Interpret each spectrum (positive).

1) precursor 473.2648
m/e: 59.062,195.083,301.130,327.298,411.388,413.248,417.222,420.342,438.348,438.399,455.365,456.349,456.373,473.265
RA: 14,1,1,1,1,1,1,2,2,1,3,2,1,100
Ion formula probably C22H43NaO7P+. This ion alone may not settle the call. Observed at 1.9 min.

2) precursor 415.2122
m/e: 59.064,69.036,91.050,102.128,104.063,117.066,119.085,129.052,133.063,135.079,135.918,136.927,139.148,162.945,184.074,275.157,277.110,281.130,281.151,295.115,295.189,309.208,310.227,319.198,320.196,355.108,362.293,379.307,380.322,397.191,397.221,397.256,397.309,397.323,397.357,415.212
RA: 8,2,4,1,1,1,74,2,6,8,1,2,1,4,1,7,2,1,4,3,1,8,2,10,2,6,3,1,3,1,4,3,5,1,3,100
Likely formula C24H30O6 ([M+H]+, ion C24H31O6+). Observed at 1.9 min.
Candidates for C24H30O6 [M+H]+, with the chance of each: Dimethyldibenzylidene sorbitol, Cc1ccc(C2OC3COC(c4ccc(C)c(C)c4)OC3C(C(O)CO)O2)cc1C 24%; CCc1ccc(C2OC3COC(c4ccc(CC)cc4)OC3C(C(O)CO)O2)cc1 20%; CCc1cccc(C2OC3COC(c4cccc(CC)c4)OC3C(C(O)CO)O2)c1 5%; Cc1cc(C)cc(C2OC3COC(c4cc(C)cc(C)c4)OC3C(C(O)CO)O2)c1 4%; Cc1ccc(C)c(C2OC3COC(c4cc(C)ccc4C)OC3C(C(O)CO)O2)c1 3%; other 44%
Fragment ions: 119.085 C9H11+; 135.079 C9H11O+; 415.212 precursor

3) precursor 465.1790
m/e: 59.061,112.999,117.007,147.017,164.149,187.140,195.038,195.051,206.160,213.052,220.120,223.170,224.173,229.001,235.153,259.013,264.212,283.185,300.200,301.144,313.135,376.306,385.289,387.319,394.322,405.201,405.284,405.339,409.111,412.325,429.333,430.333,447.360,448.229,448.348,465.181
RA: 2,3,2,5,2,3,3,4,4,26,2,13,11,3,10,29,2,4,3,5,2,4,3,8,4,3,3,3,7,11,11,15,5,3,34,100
Fragments with one fitting formula: 59.061 C2H7N2+. Observed at 2.0 min.

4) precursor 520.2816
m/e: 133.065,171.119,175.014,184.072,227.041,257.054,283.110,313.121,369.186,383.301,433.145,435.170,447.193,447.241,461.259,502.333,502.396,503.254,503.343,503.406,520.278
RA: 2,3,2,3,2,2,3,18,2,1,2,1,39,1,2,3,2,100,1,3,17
Losses from the precursor: NH3 to 503.254. Tentative formulas, best first: C27H42N3O5S+, score 0.16. Observed at 2.0 min.

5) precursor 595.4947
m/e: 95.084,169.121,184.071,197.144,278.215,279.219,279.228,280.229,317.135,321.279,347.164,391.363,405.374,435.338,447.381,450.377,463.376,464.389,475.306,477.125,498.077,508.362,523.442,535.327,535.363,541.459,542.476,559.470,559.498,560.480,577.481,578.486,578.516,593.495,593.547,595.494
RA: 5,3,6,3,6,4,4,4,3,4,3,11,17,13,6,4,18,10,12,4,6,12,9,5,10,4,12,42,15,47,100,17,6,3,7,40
Likely formula C36H66O6 ([M+H]+, ion C36H67O6+). Observed at 2.1 min.
Fragment ions: 405.374 C27H49O2+; 447.381 C29H51O3+; 463.376 C29H51O4+; 559.470 C36H63O4+ (loss of 2 H2O); 560.480 C36H64O4+•; 577.481 C36H65O5+ (loss of H2O); 595.494 precursor

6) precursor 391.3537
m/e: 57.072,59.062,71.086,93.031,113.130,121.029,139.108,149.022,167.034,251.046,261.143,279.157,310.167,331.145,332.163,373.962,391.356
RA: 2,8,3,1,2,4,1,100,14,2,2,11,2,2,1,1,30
The ion is C21H47N2O4+. This ion alone may not settle the call. Observed at 2.3 min.

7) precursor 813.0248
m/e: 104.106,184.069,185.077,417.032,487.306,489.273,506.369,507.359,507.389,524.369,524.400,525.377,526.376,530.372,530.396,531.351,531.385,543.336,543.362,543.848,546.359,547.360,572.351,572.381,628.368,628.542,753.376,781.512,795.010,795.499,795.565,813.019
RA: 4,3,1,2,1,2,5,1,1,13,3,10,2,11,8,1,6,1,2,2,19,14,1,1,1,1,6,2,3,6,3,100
Losses from the precursor: H2O to 795.010. Fragments with one fitting formula: 104.106 C5H14NO+. Observed at 2.4 min.

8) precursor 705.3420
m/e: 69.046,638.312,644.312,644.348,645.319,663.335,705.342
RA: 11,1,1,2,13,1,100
Losses from the precursor: C2H4O2 to 645.319. Fragments with one fitting formula: 69.046 C3H5N2+. Observed at 2.6 min.

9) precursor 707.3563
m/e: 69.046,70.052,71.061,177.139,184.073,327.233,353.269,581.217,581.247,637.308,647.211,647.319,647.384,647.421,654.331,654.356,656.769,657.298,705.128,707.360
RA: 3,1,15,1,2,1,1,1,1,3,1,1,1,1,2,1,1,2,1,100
Fragments with one fitting formula: 71.061 C3H7N2+, 69.046 C3H5N2+. Observed at 2.7 min.

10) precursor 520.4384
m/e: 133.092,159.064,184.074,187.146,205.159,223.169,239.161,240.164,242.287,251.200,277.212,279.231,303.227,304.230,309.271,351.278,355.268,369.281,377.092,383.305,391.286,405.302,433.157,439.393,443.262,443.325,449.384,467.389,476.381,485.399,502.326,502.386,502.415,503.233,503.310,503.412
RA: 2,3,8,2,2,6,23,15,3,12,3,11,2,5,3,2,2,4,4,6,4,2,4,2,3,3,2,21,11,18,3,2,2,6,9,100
Losses from the precursor: NH3 to 503.412, H2O + NH3 to 485.399. Tentative formulas, best first: C32H58NO4+, score 0.72; C29H62NO4S+, score 0.11. If right, neutral C32H54O4, [M+NH4]+. Under C32H58NO4+: assigned ions: 503.412 C32H55O4+, 485.399 C32H53O3+, 467.389 C32H51O2+, 391.286 C24H39O4+, 279.231 C18H31O2+, 251.200 C16H27O2+, 223.169 C14H23O2+. Observed at 2.8 min.

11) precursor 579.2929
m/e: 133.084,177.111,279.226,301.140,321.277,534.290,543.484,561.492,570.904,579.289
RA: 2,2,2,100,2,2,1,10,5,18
The ion is C32H44NaO8+. This scan alone may not settle the call. Observed at 2.8 min.
Fragment ions: 301.140 C16H22NaO4+; 579.289 precursor

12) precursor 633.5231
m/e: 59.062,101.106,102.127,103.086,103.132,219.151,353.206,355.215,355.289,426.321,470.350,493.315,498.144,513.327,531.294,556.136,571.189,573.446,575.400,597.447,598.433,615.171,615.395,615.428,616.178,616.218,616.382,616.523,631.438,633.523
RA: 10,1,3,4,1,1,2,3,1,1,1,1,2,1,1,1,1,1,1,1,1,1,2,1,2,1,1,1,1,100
Fragments with one fitting formula: 103.086 C4H11N2O+, 102.127 C6H16N+. Observed at 2.8 min.

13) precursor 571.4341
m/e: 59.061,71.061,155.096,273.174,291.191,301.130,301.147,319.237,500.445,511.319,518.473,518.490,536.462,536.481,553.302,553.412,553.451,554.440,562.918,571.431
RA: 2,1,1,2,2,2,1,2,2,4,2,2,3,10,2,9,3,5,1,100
Fragments with one fitting formula: 71.061 C3H7N2+, 59.061 C2H7N2+. Observed at 3.0 min.

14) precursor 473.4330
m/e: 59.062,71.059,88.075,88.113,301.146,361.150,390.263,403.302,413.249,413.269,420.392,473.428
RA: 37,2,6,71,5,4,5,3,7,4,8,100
Fragments with one fitting formula: 88.113 C5H14N+, 88.075 C4H10NO+. Observed at 3.0 min.

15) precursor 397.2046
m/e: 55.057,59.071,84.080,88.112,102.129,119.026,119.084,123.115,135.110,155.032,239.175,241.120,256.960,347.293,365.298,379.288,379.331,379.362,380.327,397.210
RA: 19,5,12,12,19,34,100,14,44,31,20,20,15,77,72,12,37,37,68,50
Fragments with one fitting formula: 102.129 C6H16N+, 88.112 C5H14N+, 84.080 C5H10N+. Observed at 3.1 min.

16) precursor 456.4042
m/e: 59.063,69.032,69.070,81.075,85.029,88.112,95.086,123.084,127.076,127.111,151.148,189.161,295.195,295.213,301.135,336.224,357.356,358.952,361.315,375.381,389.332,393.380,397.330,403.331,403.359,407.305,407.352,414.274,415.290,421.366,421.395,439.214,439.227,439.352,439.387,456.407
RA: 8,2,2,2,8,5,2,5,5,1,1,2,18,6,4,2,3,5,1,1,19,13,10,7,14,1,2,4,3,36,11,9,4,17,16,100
Ion formula probably C27H54NO4+. Observed at 3.1 min.

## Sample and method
Run type: pooled QC
Method: QTOF positive mode
Title: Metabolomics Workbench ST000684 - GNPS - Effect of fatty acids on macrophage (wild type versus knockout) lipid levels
